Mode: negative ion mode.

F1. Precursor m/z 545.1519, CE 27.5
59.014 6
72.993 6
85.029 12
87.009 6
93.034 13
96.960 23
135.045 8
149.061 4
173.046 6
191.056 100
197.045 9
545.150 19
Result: Formula candidates: C25H29N4O6S2- 0.16; C24H25N4O11- 0.14. Low-mass fragments fit 173.046 C7H9O5-, 93.034 C6H5O-, 87.009 C3H3O3-, 85.029 C4H5O2-, 72.993 C2HO3-, 59.014 C2H3O2-.

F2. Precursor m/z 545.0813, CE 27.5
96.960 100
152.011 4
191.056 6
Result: Likely inorganic or metal-containing ion. Estimated probability 0.80.

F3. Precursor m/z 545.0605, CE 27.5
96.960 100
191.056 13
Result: Formula candidates: C21H21O15S- 0.66. The first would be C21H22O15S as [M-H]-. If C21H21O15S-: fragments: 191.056 C7H11O6-, 96.960 HO4S-.

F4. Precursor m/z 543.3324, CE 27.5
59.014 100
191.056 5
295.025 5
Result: Tentative composition C32H47O7-. Estimated probability 0.51.
Peak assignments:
- m/z 191.056 C7H11O6-
- m/z 59.014 C2H3O2-
Possible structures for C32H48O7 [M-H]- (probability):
- Acantrifoic acid A, C=C(CO)C1CCC2(C(=O)O)CCC3(C)C(CCC4C5(C)CCC(OC(C)=O)C(C)(C(=O)O)C5CCC43C)C12: 0.20
- none of these: 0.80

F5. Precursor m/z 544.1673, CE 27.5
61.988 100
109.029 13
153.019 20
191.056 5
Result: Formula candidates: C23H30NO14- 0.55; C24H34NO9S2- 0.14. If C23H30NO14-: assigned ions: 191.056 C7H11O6-, 153.019 C7H5O4-, 109.029 C6H5O2-.

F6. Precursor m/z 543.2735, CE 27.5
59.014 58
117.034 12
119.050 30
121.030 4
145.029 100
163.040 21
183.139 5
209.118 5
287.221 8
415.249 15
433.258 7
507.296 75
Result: C28H44ClO8-; most likely C28H44O8 as [M+Cl]-. No structure assigned. Estimated probability 0.78.
Peak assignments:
- m/z 507.296 C28H43O8- (loss of HCl)
- m/z 433.258 C25H37O6-
- m/z 415.249 C25H35O5-
- m/z 209.118 C12H17O3-
- m/z 183.139 C11H19O2-
- m/z 163.040 C9H7O3-
- m/z 145.029 C9H5O2-
- m/z 121.030 C7H5O2-
- m/z 119.050 C8H7O-
- m/z 117.034 C8H5O-
- m/z 59.014 C2H3O2-

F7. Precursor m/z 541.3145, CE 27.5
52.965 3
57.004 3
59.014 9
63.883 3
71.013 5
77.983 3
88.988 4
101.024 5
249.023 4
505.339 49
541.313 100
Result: Precursor loses HCl to 505.339. Low-mass fragments fit 101.024 C4H5O3-, 71.013 C3H3O2-, 59.014 C2H3O2-.

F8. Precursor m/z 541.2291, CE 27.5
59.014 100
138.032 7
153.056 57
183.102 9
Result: Formula candidates: C26H37O12- 0.75. The first would be C26H38O12 as [M-H]-. If C26H37O12-: fragments: 183.102 C10H15O3-, 153.056 C8H9O3-, 59.014 C2H3O2-.

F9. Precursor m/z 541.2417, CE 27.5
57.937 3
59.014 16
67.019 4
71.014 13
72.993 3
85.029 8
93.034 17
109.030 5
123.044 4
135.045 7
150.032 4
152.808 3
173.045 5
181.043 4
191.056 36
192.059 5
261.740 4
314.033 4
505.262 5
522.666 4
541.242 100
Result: Low-mass fragments fit 109.030 C6H5O2-, 93.034 C6H5O-, 85.029 C4H5O2-, 72.993 C2HO3-, 71.014 C3H3O2-, 67.019 C4H3O-, 59.014 C2H3O2-. Often a marker: 93.034 (phenolate); isomers are possible.

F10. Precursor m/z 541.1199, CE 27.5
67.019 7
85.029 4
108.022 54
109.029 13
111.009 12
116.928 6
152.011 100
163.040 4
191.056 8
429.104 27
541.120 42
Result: Formula candidates: C23H25O15- 0.82. The first would be C23H26O15 as [M-H]-. If C23H25O15-: fragments: 429.104 C18H21O12-, 191.056 C7H11O6-, 163.040 C9H7O3-, 111.009 C5H3O3-, 109.029 C6H5O2-, 85.029 C4H5O2-, 67.019 C4H3O-.

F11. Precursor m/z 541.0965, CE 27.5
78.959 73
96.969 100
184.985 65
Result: Likely inorganic or metal-containing ion. Estimated probability 0.65.

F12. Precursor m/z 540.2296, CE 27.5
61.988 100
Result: Formula candidates: C22H38NO14- 0.80.

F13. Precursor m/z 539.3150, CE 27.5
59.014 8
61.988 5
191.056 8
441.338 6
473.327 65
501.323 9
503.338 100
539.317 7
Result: Precursor loses HCl to 503.338. Low-mass fragments fit 59.014 C2H3O2-.

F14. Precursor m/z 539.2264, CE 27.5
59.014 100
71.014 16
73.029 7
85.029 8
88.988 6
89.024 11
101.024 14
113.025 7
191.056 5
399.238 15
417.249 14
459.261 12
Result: Tentative composition C24H40ClO11-. Estimated probability 0.51.
Peak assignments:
- m/z 459.261 C23H39O9- (loss of CHClO2)
- m/z 417.249 C21H37O8-
- m/z 399.238 C21H35O7-
- m/z 191.056 C7H11O6-
- m/z 113.025 C5H5O3-
- m/z 101.024 C4H5O3-
- m/z 89.024 C3H5O3-
- m/z 88.988 C2HO4-
- m/z 85.029 C4H5O2-
- m/z 73.029 C3H5O2-
- m/z 71.014 C3H3O2-
- m/z 59.014 C2H3O2-

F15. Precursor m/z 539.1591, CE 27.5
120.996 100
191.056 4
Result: Formula candidates: C25H31O11S- 0.52. The first would be C25H32O11S as [M-H]-. If C25H31O11S-: assigned ions: 191.056 C7H11O6-, 120.996 C3H5O3S-.

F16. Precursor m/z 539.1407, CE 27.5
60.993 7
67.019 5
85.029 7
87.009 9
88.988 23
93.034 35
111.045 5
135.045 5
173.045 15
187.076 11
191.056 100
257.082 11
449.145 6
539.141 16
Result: Tentative composition C24H27O14-. Estimated probability 0.74.
Peak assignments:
- m/z 539.141 precursor
- m/z 449.145 C22H25O10- (loss of C2H2O4)
- m/z 257.082 C15H13O4-
- m/z 191.056 C7H11O6-
- m/z 187.076 C12H11O2-
- m/z 173.045 C7H9O5-
- m/z 135.045 C8H7O2-
- m/z 111.045 C6H7O2-
- m/z 93.034 C6H5O-
- m/z 88.988 C2HO4-
- m/z 87.009 C3H3O3-
- m/z 85.029 C4H5O2-
- m/z 67.019 C4H3O-
- m/z 60.993 CHO3-

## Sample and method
Organism listed for the study: Nerium oleander
Instrument: Q Exactive
Data set: Reference metabolome of Nerium oleander, several tissues, redundant spectra removed
